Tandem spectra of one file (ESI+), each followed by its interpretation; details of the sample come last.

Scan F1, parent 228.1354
strong (>30%): 141.1037 211.1088 [C10H15N2O3+]
medium (5-30%): 85.0391 [C3H5N2O+] 86.0963 [C5H12N+] 113.0353 [C4H5N2O2+] 113.1073 [C6H13N2+] 169.0969 [C8H13N2O2+] 212.1086
weak (<5%): 96.0820 114.1054 142.1080 147.1185
ID: C10H18N3O3+; most likely C10H17N3O3 as [M+H]+. No structure assigned. Class: Carboxylic acids and derivatives. It comes off at 0.7 min.
Chance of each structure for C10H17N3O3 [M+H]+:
Cordycedipeptide A, CCC(C)C1NC(=O)C(CC(N)=O)NC1=O 39%
CC(C)CC1NC(=O)C(CC(N)=O)NC1=O 20%
none of these 41%

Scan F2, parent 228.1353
strong (>30%): 141.1018 [C7H13N2O+] 211.1090 [C10H15N2O3+]
medium (5-30%): 85.0387 [C3H5N2O+] 86.0970 [C5H12N+] 113.0347 [C4H5N2O2+] 113.1059 [C6H13N2+] 169.0981 [C8H13N2O2+] 212.1142
weak (<5%): 96.0813 [C6H10N+] 110.0691 116.0729 129.0990 156.0698 181.0947 184.0531 228.1378
ID: C10H18N3O3+; most likely C10H17N3O3 as [M+H]+. No structure assigned. Class: Carboxylic acids and derivatives. It comes off at 0.8 min.
Chance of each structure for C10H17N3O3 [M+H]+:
Cordycedipeptide A, CCC(C)C1NC(=O)C(CC(N)=O)NC1=O 39%
CC(C)CC1NC(=O)C(CC(N)=O)NC1=O 20%
none of these 41%

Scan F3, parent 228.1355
strong (>30%): 141.1026 [C7H13N2O+] 211.1087 [C10H15N2O3+]
medium (5-30%): 85.0389 [C3H5N2O+] 86.0970 [C5H12N+] 113.1067 [C6H13N2+] 169.1016 212.1083
weak (<5%): 120.0808 142.1030 181.0962 211.0617 228.1377
ID: C10H18N3O3+; most likely C10H17N3O3 as [M+H]+. No structure assigned. It comes off at 0.7 min.
Chance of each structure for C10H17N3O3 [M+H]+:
Cordycedipeptide A, CCC(C)C1NC(=O)C(CC(N)=O)NC1=O 39%
CC(C)CC1NC(=O)C(CC(N)=O)NC1=O 20%
none of these 41%

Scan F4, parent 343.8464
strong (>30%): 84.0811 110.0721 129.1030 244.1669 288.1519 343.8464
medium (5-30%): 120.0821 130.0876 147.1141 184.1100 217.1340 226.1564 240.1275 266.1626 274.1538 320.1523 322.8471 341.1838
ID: Fragments with one fitting formula: 130.0876 C6H12NO2+, 84.0811 C5H10N+. Often a marker: 84.0811 (lysine or pipecolate immonium); isomers are possible. It comes off at 0.8 min.

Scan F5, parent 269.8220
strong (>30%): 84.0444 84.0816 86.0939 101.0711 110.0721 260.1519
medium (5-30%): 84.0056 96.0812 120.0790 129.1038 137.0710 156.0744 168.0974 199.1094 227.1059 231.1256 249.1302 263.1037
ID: Unassigned. It comes off at 0.6 min.

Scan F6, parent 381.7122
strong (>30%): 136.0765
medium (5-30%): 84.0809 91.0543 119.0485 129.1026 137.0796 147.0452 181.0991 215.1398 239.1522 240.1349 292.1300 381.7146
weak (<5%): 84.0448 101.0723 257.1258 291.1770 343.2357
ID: Fragments with one fitting formula: 91.0543 C7H7+, 84.0809 C5H10N+. It comes off at 0.7 min.

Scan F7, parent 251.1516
strong (>30%): 110.0712 [C5H8N3+] 251.1517 [C12H19N4O2+ precursor]
medium (5-30%): 82.0524 84.0812 [C5H10N+] 86.0975 [C5H12N+] 166.0639 178.1370 195.1136 [C10H15N2O2+] 223.1577
weak (<5%): 93.0436 [C5H5N2+] 95.0593 [C5H7N2+] 111.0645 120.0796 [C8H10N+] 156.0792 [C11H10N+] 163.0791 210.1106 222.1430 224.1637
ID: Tentatively Cyclo(histidyl-leucyl), CC(C)CC1NC(=O)C(Cc2cnc[nH]2)NC1=O or a related isomer (C12H18N4O2, [M+H]+). Class: Carboxylic acids and derivatives. This scan alone may not settle the call. It comes off at 0.6 min.
Chance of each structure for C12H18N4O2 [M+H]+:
Cyclo(histidyl-leucyl), CC(C)CC1NC(=O)C(Cc2cnc[nH]2)NC1=O 39%
none of these 61%

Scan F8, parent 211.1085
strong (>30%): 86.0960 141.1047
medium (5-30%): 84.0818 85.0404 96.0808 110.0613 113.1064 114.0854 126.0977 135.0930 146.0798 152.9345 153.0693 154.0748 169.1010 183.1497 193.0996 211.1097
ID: Ion formula C10H15N2O3+; adduct and structure open. This scan alone may not settle the call. It comes off at 0.7 min.

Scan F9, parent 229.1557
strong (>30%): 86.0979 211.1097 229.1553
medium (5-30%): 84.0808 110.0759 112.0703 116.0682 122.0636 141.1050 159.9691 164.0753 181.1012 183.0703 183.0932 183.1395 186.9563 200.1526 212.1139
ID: Ion formula C11H21N2O3+; adduct and structure open. This scan alone may not settle the call. It comes off at 0.8 min.

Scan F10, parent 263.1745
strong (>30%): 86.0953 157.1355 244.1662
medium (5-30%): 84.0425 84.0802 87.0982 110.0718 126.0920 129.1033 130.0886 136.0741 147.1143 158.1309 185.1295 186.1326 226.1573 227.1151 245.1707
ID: Fragments with one fitting formula: 129.1033 C6H13N2O+, 86.0953 C5H12N+, 84.0802 C5H10N+. Often a marker: 86.0953 (leucine or isoleucine immonium), 84.0802 (lysine or pipecolate immonium); isomers are possible. It comes off at 0.7 min.

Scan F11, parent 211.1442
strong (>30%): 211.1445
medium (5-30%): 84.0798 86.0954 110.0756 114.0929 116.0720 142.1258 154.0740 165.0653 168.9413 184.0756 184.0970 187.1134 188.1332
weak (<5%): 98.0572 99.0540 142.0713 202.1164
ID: Fragments with one fitting formula: 116.0720 C5H10NO2+, 86.0954 C5H12N+, 84.0798 C5H10N+. Often a marker: 84.0798 (lysine or pipecolate immonium); isomers are possible. It comes off at 0.6 min.

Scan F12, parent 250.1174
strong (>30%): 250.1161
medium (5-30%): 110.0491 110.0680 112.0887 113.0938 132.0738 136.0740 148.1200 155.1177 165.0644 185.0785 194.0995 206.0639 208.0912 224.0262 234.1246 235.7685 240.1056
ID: Ion formula C10H17N3NaO3+; adduct and structure open. Another ion of the same compound would help confirm this. It comes off at 0.7 min.

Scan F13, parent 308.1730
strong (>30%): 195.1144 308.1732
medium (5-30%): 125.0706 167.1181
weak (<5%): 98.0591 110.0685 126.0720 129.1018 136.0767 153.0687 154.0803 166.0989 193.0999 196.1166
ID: C14H22N5O3+; most likely C14H21N5O3 as [M+H]+. No structure assigned. It comes off at 0.6 min.

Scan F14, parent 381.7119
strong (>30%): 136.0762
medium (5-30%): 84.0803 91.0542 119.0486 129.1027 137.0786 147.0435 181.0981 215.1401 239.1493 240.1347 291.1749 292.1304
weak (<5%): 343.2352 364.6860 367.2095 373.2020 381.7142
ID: Fragments with one fitting formula: 91.0542 C7H7+, 84.0803 C5H10N+. It comes off at 0.7 min.

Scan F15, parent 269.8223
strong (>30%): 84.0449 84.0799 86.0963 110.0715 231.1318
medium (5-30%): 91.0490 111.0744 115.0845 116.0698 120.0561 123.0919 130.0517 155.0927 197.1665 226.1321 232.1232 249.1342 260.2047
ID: Not annotated. It comes off at 0.6 min.

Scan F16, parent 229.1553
strong (>30%): 141.1025 [C7H13N2O+] 211.1081
medium (5-30%): 85.0392 [C3H5N2O+] 86.0973 [C5H12N+] 91.0511 [C2H7N2O2+] 96.0798 [C6H10N+] 113.1073 [C6H13N2+] 169.0960 [C8H13N2O2+] 212.1159 229.1562 [C11H21N2O3+ precursor]
weak (<5%): 84.0446 [C4H6NO+] 84.0797 [C5H10N+] 113.0800 120.0691 163.9307 175.1439 181.0642 226.0792
ID: C11H21N2O3+; most likely C11H20N2O3 as [M+H]+. No structure assigned. It comes off at 0.7 min.

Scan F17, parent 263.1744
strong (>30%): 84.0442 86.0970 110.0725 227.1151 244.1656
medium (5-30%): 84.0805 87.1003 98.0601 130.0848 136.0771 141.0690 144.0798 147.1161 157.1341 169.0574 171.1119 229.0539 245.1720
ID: Fragments with one fitting formula: 86.0970 C5H12N+, 84.0805 C5H10N+. Often a marker: 86.0970 (leucine or isoleucine immonium); isomers are possible. It comes off at 0.7 min.

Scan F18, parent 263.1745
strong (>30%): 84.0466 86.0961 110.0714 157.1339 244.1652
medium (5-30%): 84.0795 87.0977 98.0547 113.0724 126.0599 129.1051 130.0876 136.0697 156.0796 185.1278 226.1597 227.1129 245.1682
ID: Losses from the precursor: C6H6 to 185.1278. Fragments with one fitting formula: 130.0876 C6H12NO2+, 86.0961 C5H12N+, 84.0795 C5H10N+. Often a marker: 86.0961 (leucine or isoleucine immonium), 84.0795 (lysine or pipecolate immonium); isomers are possible. It comes off at 0.7 min.

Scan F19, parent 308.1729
strong (>30%): 195.1136 [C10H15N2O2+] 308.1725 [C14H22N5O3+ precursor]
medium (5-30%): 98.0600 [C5H8NO+] 125.0703 [C6H9N2O+] 136.0758 [C8H10NO+] 167.1178 [C9H15N2O+] 196.1168
weak (<5%): 86.0967 [C5H12N+] 107.0546 116.0710 [C5H10NO2+] 122.0969 [C8H12N+] 129.1023 [C6H13N2O+] 151.0933 154.0742 176.1023 [C6H14N3O3+] 177.0999 190.0901 243.0440
ID: C14H22N5O3+; most likely C14H21N5O3 as [M+H]+. No structure assigned. This scan alone may not settle the call. It comes off at 0.6 min.

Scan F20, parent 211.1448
strong (>30%): 211.1437 [C11H19N2O2+ precursor]
medium (5-30%): 84.0808 [C5H10N+] 86.0962 [C5H12N+] 113.0357 [C4H5N2O2+] 122.0897 123.0915 [C7H11N2+] 129.1050 138.1254 141.0909 [C8H13O2+] 143.9974 145.0330 154.0742 154.0981 167.0536 169.0950 [C8H13N2O2+] 183.1360 183.1539 193.1389
ID: Tentative composition C11H19N2O2+. Class: Carboxylic acids and derivatives. It comes off at 0.8 min.
Chance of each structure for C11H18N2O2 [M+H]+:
Cyclo(proline-leucine), CC(C)CC1NC(=O)C2CCCN2C1=O 10%
none of these 90%

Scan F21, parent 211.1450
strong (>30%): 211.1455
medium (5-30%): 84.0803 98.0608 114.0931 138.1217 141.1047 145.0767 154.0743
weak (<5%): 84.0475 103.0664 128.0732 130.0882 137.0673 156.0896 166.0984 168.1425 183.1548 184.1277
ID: Tentative composition C11H19N2O2+. This scan alone may not settle the call. It comes off at 0.8 min.

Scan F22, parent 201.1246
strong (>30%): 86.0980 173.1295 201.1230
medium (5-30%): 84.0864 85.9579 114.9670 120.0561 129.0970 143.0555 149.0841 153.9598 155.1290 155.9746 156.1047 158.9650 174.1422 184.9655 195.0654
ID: Ion formula C9H17N2O3+; adduct and structure open. This scan alone may not settle the call. It comes off at 0.7 min.

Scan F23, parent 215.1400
strong (>30%): 86.0971 [C5H12N+] 169.1334 [C9H17N2O+] 197.1317 215.1383 [C10H19N2O3+ precursor]
medium (5-30%): 84.0720 109.0646 [C7H9O+] 110.0612 [C6H8NO+] 114.0660 120.0791 [C8H10N+] 127.1246 128.0084 141.0992 141.1390 [C8H17N2+] 142.1083 144.0789 [C10H10N+] 187.1437 [C9H19N2O2+] 189.1409 198.1285
ID: Tentative composition C10H19N2O3+. It comes off at 0.8 min.
Chance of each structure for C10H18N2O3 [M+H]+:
CC(C)CC1NC(=O)C(C(C)O)NC1=O 14%
3-butan-2-yl-6-(1-hydroxyethyl)piperazine-2,5-dione, CCC(C)C1NC(=O)C(C(C)O)NC1=O (in silico) 3%
none of these 83%

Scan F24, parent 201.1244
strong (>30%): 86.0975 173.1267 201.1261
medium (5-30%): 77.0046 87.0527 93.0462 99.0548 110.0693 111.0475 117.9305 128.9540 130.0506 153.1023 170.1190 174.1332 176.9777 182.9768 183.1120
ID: Formula candidates: C9H17N2O3+ (score 0.67, explains 43%). If right, neutral C9H16N2O3, [M+H]+. Under C9H17N2O3+: main product ions: 183.1120 C9H15N2O2+, 173.1267 C8H17N2O2+, 153.1023 C8H13N2O+, 130.0506 C5H8NO3+, 99.0548 C4H7N2O+, 86.0975 C5H12N+. Losses from the precursor: H2O to 183.1120. It comes off at 0.7 min.

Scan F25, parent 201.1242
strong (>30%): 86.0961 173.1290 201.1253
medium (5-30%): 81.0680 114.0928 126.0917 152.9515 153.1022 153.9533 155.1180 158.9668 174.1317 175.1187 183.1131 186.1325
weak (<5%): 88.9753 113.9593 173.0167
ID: Formula candidates: C9H17N2O3+ (score 0.88, explains 53%). If right, neutral C9H16N2O3, [M+H]+. Under C9H17N2O3+: fragment formulas: 183.1131 C9H15N2O2+, 173.1290 C8H17N2O2+, 155.1180 C8H15N2O+, 153.1022 C8H13N2O+, 126.0917 C7H12NO+, 86.0961 C5H12N+. Losses from the precursor: H2O to 183.1131, CO to 173.1290, C2H5NO2 to 126.0917. It comes off at 0.7 min.

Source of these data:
Species: Escherichia coli
Acquired on: maXis 4G
Material: culture supernatant
Extract: solid-phase extraction, methanol eluate
Medium: tryptic soy broth
Dataset: AMG Bloom Attack
MassIVE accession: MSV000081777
